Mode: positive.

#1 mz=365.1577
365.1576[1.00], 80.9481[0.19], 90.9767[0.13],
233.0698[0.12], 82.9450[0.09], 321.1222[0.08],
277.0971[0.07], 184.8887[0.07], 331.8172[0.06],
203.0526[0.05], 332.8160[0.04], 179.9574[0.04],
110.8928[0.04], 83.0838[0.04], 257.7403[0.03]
Ion formula C14H30KO8+; adduct and structure open. Another ion of the same compound would help confirm this. CE 40.

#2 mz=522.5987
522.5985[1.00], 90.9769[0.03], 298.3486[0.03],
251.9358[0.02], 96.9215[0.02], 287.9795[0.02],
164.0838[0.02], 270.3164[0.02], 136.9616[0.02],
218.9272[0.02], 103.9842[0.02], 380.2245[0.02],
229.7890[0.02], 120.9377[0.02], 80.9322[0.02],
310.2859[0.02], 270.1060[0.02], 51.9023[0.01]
Likely inorganic or metal-containing ion. CE 40.

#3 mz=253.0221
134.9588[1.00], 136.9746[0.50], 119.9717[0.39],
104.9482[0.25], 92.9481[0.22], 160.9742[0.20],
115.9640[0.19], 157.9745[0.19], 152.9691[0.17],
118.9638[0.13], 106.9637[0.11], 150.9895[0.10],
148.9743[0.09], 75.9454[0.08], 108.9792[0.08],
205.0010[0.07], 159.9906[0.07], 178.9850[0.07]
Likely inorganic or metal-containing ion. CE 50.

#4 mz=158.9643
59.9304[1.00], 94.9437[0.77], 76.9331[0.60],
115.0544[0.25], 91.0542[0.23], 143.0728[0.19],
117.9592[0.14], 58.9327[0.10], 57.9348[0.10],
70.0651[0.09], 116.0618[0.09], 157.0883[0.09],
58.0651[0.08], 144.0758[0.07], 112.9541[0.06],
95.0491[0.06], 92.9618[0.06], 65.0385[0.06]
Likely inorganic or metal-containing ion. CE 80.

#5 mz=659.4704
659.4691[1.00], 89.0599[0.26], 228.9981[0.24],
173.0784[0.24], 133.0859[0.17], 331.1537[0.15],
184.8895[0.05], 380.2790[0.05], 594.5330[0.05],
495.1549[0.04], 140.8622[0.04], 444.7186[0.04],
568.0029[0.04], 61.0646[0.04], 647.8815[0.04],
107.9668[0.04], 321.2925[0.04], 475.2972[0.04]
Low-mass fragments fit 133.0859 C6H13O3+, 89.0599 C4H9O2+, 61.0646 C3H9O+. Often a marker: 133.0859 (polyethylene glycol unit), 89.0599 (polyethylene glycol unit); isomers are possible. CE 30.

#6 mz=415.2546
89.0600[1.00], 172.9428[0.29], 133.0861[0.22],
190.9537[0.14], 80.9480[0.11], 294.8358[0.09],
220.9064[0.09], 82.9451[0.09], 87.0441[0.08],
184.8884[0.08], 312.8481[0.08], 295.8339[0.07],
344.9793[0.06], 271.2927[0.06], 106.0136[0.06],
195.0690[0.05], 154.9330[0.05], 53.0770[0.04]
[M+H]+ of C18H38O10, probably Nonaethylene glycol, OCCOCCOCCOCCOCCOCCOCCOCCOCCO. A better scan would help confirm this. CE 40.
Possible structures for C18H38O10 [M+H]+ (probability): Nonaethylene glycol, OCCOCCOCCOCCOCCOCCOCCOCCOCCO, p=0.78; none of these, p=0.22
Assigned peaks: 87.0441 = C4H7O2+; 89.0600 = C4H9O2+; 133.0861 = C6H13O3+

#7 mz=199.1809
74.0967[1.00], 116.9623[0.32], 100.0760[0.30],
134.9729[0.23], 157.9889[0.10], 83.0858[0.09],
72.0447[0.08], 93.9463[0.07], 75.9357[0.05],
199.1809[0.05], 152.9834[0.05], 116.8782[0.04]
Best ion formula, uncertain: C11H23N2O+. This spectrum alone may not be enough to confirm it. CE 30.
Possible structures for C11H22N2O [M+H]+ (probability): 3-cyclohexyl-1,1-diethylurea, CCN(CC)C(=O)NC1CCCCC1, p=0.14; none of these, p=0.86
Assigned peaks: 72.0447 = C3H6NO+; 74.0967 = C4H12N+; 83.0858 = C6H11+; 100.0760 = C5H10NO+ loss of C6H13N; 199.1809 = C11H23N2O+ precursor

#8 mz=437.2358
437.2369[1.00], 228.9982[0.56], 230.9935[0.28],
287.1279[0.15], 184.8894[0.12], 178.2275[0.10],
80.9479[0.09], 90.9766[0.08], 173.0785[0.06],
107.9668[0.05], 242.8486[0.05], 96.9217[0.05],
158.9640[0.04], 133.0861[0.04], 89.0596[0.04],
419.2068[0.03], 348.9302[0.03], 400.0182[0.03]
Best ion formula, uncertain: C18H38NaO10+. CE 30.

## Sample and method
Species named by the depositors: Homo sapiens
Project: Recurrent unidentified spectra of human urine (consensus spectra)
